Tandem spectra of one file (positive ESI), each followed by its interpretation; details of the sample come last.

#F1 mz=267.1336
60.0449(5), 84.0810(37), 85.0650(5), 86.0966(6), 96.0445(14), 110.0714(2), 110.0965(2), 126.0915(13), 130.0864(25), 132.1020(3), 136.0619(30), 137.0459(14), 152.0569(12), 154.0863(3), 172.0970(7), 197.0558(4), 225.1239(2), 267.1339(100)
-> Tentative composition C13H19N2O4+. It comes off at 23 s.
Candidates for C13H19N2O4 [M]+, with the chance of each: CC(=O)NC(CCCC[n+]1cccc(O)c1)C(=O)O (in silico): 0.22; none of these: 0.78
Annotated peaks: 60.0449: C2H6NO+; 84.0810: C5H10N+; 85.0650: C5H9O+; 86.0966: C5H12N+; 96.0445: C5H6NO+; 110.0965: C7H12N+; 126.0915: C7H12NO+; 130.0864: C6H12NO2+; 132.1020: C6H14NO2+; 154.0863: C8H12NO2+; 172.0970: C8H14NO3+; 197.0558: C8H9N2O4+; 225.1239: C11H17N2O3+; 267.1339: C13H19N2O4+ (precursor)

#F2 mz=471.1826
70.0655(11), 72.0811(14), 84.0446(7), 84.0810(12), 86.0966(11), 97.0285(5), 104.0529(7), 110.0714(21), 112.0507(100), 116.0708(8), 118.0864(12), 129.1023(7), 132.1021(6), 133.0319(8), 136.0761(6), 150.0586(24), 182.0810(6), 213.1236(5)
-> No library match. No confident formula. Small ions: 118.0864 C5H12NO2+, 116.0708 C5H10NO2+, 86.0966 C5H12N+, 84.0810 C5H10N+, 84.0446 C4H6NO+, 72.0811 C4H10N+, 70.0655 C4H8N+. It comes off at 21 s.

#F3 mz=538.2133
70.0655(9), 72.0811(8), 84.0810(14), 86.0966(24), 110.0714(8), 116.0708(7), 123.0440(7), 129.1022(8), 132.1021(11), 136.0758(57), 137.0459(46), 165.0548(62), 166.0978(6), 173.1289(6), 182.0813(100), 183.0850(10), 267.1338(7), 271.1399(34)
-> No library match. No confident formula. Small ions: 116.0708 C5H10NO2+, 86.0966 C5H12N+, 84.0810 C5H10N+, 72.0811 C4H10N+, 70.0655 C4H8N+. It comes off at 23 s.

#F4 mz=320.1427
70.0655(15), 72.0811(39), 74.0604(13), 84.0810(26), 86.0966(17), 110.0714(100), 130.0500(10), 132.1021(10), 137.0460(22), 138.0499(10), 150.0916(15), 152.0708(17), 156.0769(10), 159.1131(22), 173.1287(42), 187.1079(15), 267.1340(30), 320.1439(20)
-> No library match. No confident formula. Small ions: 86.0966 C5H12N+, 84.0810 C5H10N+, 74.0604 C3H8NO+, 72.0811 C4H10N+, 70.0655 C4H8N+. It comes off at 21 s.

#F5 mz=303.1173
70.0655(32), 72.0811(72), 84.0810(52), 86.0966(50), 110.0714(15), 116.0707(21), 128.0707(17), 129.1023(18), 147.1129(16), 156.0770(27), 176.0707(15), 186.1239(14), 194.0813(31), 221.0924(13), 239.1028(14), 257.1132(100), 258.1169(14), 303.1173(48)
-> Ion C12H19N2O7+, likely [M+H]+ of C12H18N2O7; structure open. Likely class: Carboxylic acids and derivatives. It comes off at 22 s.
Annotated peaks: 70.0655: C4H8N+; 72.0811: C4H10N+; 84.0810: C5H10N+; 86.0966: C5H12N+; 116.0707: C5H10NO2+; 128.0707: C6H10NO2+; 129.1023: C6H13N2O+; 147.1129: C6H15N2O2+; 176.0707: C10H10NO2+; 194.0813: C10H12NO3+; 221.0924: C11H13N2O3+; 239.1028: C11H15N2O4+; 257.1132: C11H17N2O5+; 303.1173: C12H19N2O7+ (precursor)

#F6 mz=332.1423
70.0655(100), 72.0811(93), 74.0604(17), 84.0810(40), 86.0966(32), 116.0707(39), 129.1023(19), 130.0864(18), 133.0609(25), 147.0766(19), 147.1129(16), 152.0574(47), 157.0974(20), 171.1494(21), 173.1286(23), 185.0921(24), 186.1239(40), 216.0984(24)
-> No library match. Ranked ion formulas (unconfirmed): C17H19FN3O3+ (96% of fragment height); C11H23N3NaO7+ (100% of fragment height). The first would be C17H18FN3O3 as [M+H]+. Assuming C17H19FN3O3+: fragments: 185.0921 C8H13N2O3+, 157.0974 C7H13N2O2+, 147.0766 C5H11N2O3+, 133.0609 C4H9N2O3+, 130.0864 C6H12NO2+, 129.1023 C6H13N2O+, 116.0707 C5H10NO2+, 86.0966 C5H12N+, 84.0810 C5H10N+, 74.0604 C3H8NO+, 72.0811 C4H10N+, 70.0655 C4H8N+. It comes off at 22 s.

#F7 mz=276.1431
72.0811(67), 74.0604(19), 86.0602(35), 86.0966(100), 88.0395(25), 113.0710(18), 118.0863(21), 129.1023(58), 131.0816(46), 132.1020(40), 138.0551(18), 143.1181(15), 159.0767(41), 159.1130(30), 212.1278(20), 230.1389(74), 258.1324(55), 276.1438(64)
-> Tentative composition C12H22NO6+. A better scan would help confirm this. It comes off at 24 s.
Annotated peaks: 72.0811: C4H10N+; 74.0604: C3H8NO+; 86.0602: C4H8NO+; 86.0966: C5H12N+; 88.0395: C3H6NO2+; 118.0863: C5H12NO2+; 132.1020: C6H14NO2+; 138.0551: C7H8NO2+; 212.1278: C11H18NO3+; 230.1389: C11H20NO4+; 258.1324: C12H20NO5+; 276.1438: C12H22NO6+ (precursor)

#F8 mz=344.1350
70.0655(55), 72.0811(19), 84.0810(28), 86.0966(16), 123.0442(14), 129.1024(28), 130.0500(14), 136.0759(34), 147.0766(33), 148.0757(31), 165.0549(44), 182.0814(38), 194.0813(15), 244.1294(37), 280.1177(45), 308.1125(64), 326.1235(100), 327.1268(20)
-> Likely N-Fructosyl tyrosine, O=C(O)C(Cc1ccc(O)cc1)NCC1(O)OC(CO)C(O)C1O or a close isomer (C15H21NO8, [M+H]+). It comes off at 24 s.
Candidates for C15H21NO8 [M+H]+, with the chance of each: N-Fructosyl tyrosine, O=C(O)C(Cc1ccc(O)cc1)NCC1(O)OC(CO)C(O)C1O: 0.27; N-(1-deoxy-fructopyranos-1-yl)-tyrosine betaine, O=C(O)C(Cc1ccc(O)cc1)NCC1(O)OCC(O)C(O)C1O: 0.15; O=C(O)C(Cc1ccc(O)cc1)NCC(=O)C(O)C(O)C(O)CO: 0.03; none of these: 0.55
Annotated peaks: 70.0655: C4H8N+; 72.0811: C4H10N+; 84.0810: C5H10N+; 86.0966: C5H12N+; 123.0442: C7H7O2+; 130.0500: C5H8NO3+; 136.0759: C8H10NO+; 148.0757: C9H10NO+; 165.0549: C9H9O3+; 182.0814: C9H12NO3+; 194.0813: C10H12NO3+; 280.1177: C14H18NO5+; 308.1125: C15H18NO6+; 326.1235: C15H20NO7+

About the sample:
Sample origin: Mus musculus
MS platform: Q Exactive
Preparation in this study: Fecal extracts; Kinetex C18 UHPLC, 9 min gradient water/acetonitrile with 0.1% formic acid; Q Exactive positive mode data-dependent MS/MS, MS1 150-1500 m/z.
Material: feces
Method: C18 UHPLC, Q Exactive, positive mode
Strain: C57BL/6N
Project: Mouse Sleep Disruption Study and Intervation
Tags: Sleep Disruption
MassIVE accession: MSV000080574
